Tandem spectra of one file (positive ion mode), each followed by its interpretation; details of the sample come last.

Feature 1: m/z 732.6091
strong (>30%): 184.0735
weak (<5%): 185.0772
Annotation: Composition C41H84N2O6P+; not identified further. Likely class: Sphingolipids. What was isolated is the M+1 isotope of that ion. Estimated probability 0.98.

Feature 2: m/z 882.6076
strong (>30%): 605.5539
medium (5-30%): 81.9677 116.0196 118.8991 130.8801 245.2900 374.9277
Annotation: Best ion formula, uncertain: C45H89NO13P+. Estimated probability 0.80.

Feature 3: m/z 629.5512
strong (>30%): 341.3050 [C21H41O3+] 629.5543 [C41H73O4+ precursor]
medium (5-30%): 57.0702 [C4H9+] 67.0544 [C5H7+] 69.0701 [C5H9+] 71.0858 [C5H11+] 81.0700 [C6H9+] 83.0854 [C6H11+] 85.1012 [C6H13+] 93.0699 [C7H9+] 95.0856 [C7H11+] 107.0854 [C8H11+] 109.1013 [C8H13+] 121.1011 [C9H13+] 123.1169 [C9H15+] 135.1172 [C10H15+] 267.2683 [C18H35O+] 427.1944
Annotation: Best ion formula, uncertain: C41H73O4+. Estimated probability 0.74.

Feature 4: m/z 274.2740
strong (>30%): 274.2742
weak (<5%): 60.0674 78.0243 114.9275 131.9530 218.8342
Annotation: Best ion formula, uncertain: C16H36NO2+.

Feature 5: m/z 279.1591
strong (>30%): 149.0235 [C8H5O3+]
medium (5-30%): 57.0703 [C4H9+]
Annotation: [M+H]+ of C16H22O4; a weak lead is Diisobutyl phthalate, CC(C)COC(=O)c1ccccc1C(=O)OCC(C)C or something close to it. Likely class: Benzene and substituted derivatives. Estimated probability 0.52.
Chance of each structure for C16H22O4 [M+H]+: Dibutyl phthalate, CCCCOC(=O)c1ccccc1C(=O)OCCCC 0.30; Diisobutyl phthalate, CC(C)COC(=O)c1ccccc1C(=O)OCC(C)C 0.11; MEHP, CCCCC(CC)COC(=O)c1ccccc1C(=O)O 0.07; Octyl hydrogen phthalate, CCCCCCCCOC(=O)c1ccccc1C(=O)O 0.05; none of these 0.47

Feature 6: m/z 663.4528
strong (>30%): 495.2648 [C30H40O4P+] 551.3317 [C34H48O4P+] 607.3897 [C38H56O4P+]
medium (5-30%): 72.0465 81.9925 105.0949 174.0897 238.1867 246.1448
Annotation: Likely Tris(2,4-di-tert-butylphenyl)phosphate, CC(C)(C)c1ccc(OP(=O)(Oc2ccc(C(C)(C)C)cc2C(C)(C)C)Oc2ccc(C(C)(C)C)cc2C(C)(C)C)c(C(C)(C)C)c1 (C42H63O4P, [M+H]+). Likely class: Organic phosphoric acids and derivatives. Estimated probability 0.77.
Chance of each structure for C42H63O4P [M+H]+: Tris(2,4-di-tert-butylphenyl)phosphate, CC(C)(C)c1ccc(OP(=O)(Oc2ccc(C(C)(C)C)cc2C(C)(C)C)Oc2ccc(C(C)(C)C)cc2C(C)(C)C)c(C(C)(C)C)c1 0.77; tris(3,5-ditert-butylphenyl) phosphate, CC(C)(C)c1cc(OP(=O)(Oc2cc(C(C)(C)C)cc(C(C)(C)C)c2)Oc2cc(C(C)(C)C)cc(C(C)(C)C)c2)cc(C(C)(C)C)c1 0.04; none of these 0.19

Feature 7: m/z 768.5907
strong (>30%): 184.0734 [C5H15NO4P+]
medium (5-30%): 627.5349 [C41H71O4+]
Annotation: Best ion formula, uncertain: C44H83NO7P+. Likely class: Glycerophospholipids. Estimated probability 0.89.

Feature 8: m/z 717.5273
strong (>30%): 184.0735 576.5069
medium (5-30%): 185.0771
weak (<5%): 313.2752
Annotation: Composition C39H75NO8P+; not identified further. Likely class: Glycerophospholipids. What was isolated is the M+1 isotope of that ion. Estimated probability 0.98.

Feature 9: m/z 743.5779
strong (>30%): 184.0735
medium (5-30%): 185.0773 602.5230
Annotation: Probably PC O-34:3, C42H80NO7P, as [M+H]+. What was isolated is the M+1 isotope of that ion. Estimated probability 0.80.

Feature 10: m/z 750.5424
strong (>30%): 57.0703 [C4H9+] 71.0857 [C5H11+] 85.1013 [C6H13+] 88.1122 [C5H14N+] 184.0738 [C5H15NO4P+] 609.5226
medium (5-30%): 57.0338 [C3H5O+] 99.1170 [C7H15+] 185.0770 186.0772 187.2147 276.7933 354.2802 [C24H36NO+] 361.2766 [C26H35N+•] 391.7060 520.3701 553.8864
Annotation: Composition C43H77NO7P+; not identified further. Likely class: Glycerophospholipids. A better scan would help confirm this. Estimated probability 0.91.

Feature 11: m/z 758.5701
strong (>30%): 184.0736 [C5H15NO4P+]
Annotation: Ion C42H81NO8P+, likely [M+H]+ of C42H80NO8P; structure open. Likely class: Glycerophospholipids. Estimated probability 0.89.

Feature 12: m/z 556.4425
strong (>30%): 89.0600 [C4H9O2+] 133.0860 [C6H13O3+] 371.2283 [C16H35O9+]
medium (5-30%): 177.1124 [C8H17O4+] 269.0697 335.0488 522.9558
Annotation: Likely Octaethylene glycol monododecyl ether, CCCCCCCCCCCCOCCOCCOCCOCCOCCOCCOCCOCCO or a close isomer (C28H58O9, [M+NH4]+). Likely class: Organooxygen compounds. Estimated probability 0.75.
Chance of each structure for C28H58O9 [M+NH4]+: Octaethylene glycol monododecyl ether, CCCCCCCCCCCCOCCOCCOCCOCCOCCOCCOCCOCCO 0.75; none of these 0.25

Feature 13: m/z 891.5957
strong (>30%): 631.5667 [C41H75O4+]
medium (5-30%): 95.0857 [C7H11+]
weak (<5%): 71.0855 109.1015 184.0733 488.7858 553.0624
Annotation: Tentatively the lipid PI 38:2 (C47H87O13P, [M+H]+). Estimated probability 0.62.

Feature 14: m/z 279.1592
strong (>30%): 149.0235 [C8H5O3+]
weak (<5%): 57.0702 [C4H9+]
Annotation: [M+H]+ of C16H22O4; a weak lead is Dibutyl phthalate, CCCCOC(=O)c1ccccc1C(=O)OCCCC or something close to it. Likely class: Benzene and substituted derivatives. Estimated probability 0.52.
Chance of each structure for C16H22O4 [M+H]+: Dibutyl phthalate, CCCCOC(=O)c1ccccc1C(=O)OCCCC 0.34; Octyl hydrogen phthalate, CCCCCCCCOC(=O)c1ccccc1C(=O)O 0.11; Butyl isobutyl phthalate, CCCCOC(=O)c1ccccc1C(=O)OCC(C)C 0.05; Diisobutyl phthalate, CC(C)COC(=O)c1ccccc1C(=O)OCC(C)C 0.04; none of these 0.46

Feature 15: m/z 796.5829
strong (>30%): 184.0736 [C5H15NO4P+]
weak (<5%): 185.0770
Annotation: Best ion formula, uncertain: C45H83NO8P+. Likely class: Glycerophospholipids. Estimated probability 0.88.

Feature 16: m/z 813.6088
strong (>30%): 184.0736 [C5H15NO4P+]
medium (5-30%): 185.0772 186.0779 629.5451
Annotation: Best ion formula, uncertain: C45H86N2O8P+. Another ion of the same compound would help confirm this. Estimated probability 0.51.

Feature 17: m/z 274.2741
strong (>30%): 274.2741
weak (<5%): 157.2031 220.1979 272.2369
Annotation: Best ion formula, uncertain: C16H36NO2+.

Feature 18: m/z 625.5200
strong (>30%): 341.3057 [C21H41O3+] 625.5201 [C41H69O4+ precursor]
medium (5-30%): 95.0855 [C7H11+] 299.0463 323.2762 499.9397
Annotation: Best ion formula, uncertain: C41H69O4+. Estimated probability 0.53.
Chance of each structure for C41H68O4 [M+H]+: C=CC(C)(CCC=C(C)C)OC(OC(C)(C=C)CCC=C(C)C)(OC(C)(C=C)CCC=C(C)C)OC(C)(C=C)CCC=C(C)C 0.12; none of these 0.88

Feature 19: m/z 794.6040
strong (>30%): 184.0735 [C5H15NO4P+]
weak (<5%): 653.5417
Annotation: Ion C46H85NO7P+, likely [M+H]+ of C46H84NO7P; structure open. Likely class: Glycerophospholipids. Estimated probability 0.97.

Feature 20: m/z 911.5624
strong (>30%): 283.0193 [C6H13NaO9P+]
medium (5-30%): 159.9315 286.9915 [C8H9NaO8P+] 304.1845 306.2970 606.5499 651.5278 664.6358 734.5126 774.1657 911.5489
weak (<5%): 82.9098 95.0950 176.1366
Annotation: Ion C47H85NaO13P+, likely [M+Na]+ of C47H85O13P; structure open. Likely class: Glycerophospholipids. Estimated probability 0.81.

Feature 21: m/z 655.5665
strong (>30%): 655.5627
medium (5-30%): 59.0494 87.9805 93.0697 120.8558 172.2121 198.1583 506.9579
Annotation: Best ion formula, uncertain: C43H75O4+.

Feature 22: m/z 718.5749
strong (>30%): 184.0735 [C5H15NO4P+]
weak (<5%): 718.5749 [C40H81NO7P+ precursor]
Annotation: Probably PC O-32:1, C40H80NO7P, as [M+H]+. Estimated probability 0.87.

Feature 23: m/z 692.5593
strong (>30%): 184.0734 [C5H15NO4P+]
weak (<5%): 692.5563 [C38H79NO7P+ precursor]
Annotation: Ion C38H79NO7P+, likely [M+H]+ of C38H78NO7P; structure open. Likely class: Glycerophospholipids. Estimated probability 0.85.

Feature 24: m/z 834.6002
strong (>30%): 184.0735 [C5H15NO4P+]
weak (<5%): 86.0964
Annotation: Ion C48H85NO8P+, likely [M+H]+ of C48H84NO8P; structure open. Likely class: Glycerophospholipids. Estimated probability 0.88.

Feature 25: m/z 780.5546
strong (>30%): 184.0734 639.5317 [C40H72NaO4+]
medium (5-30%): 353.3047
weak (<5%): 79.8916 104.1066 162.0569
Annotation: Best ion formula, uncertain: C42H80NNaO8P+. Likely class: Glycerophospholipids. Another ion of the same compound would help confirm this. Estimated probability 0.88.

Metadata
Organism or sample type: Homo sapiens
MS platform: Thermo Q Exactive Orbitrap
Preparation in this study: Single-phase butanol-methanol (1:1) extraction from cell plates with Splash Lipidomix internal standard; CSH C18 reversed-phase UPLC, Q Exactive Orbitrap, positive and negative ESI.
Method: positive polarity, reversed-phase C18
Material: LNCaP AI cells
Extract: butanol-methanol (1:1)
Strain: LNCaP AI
Sample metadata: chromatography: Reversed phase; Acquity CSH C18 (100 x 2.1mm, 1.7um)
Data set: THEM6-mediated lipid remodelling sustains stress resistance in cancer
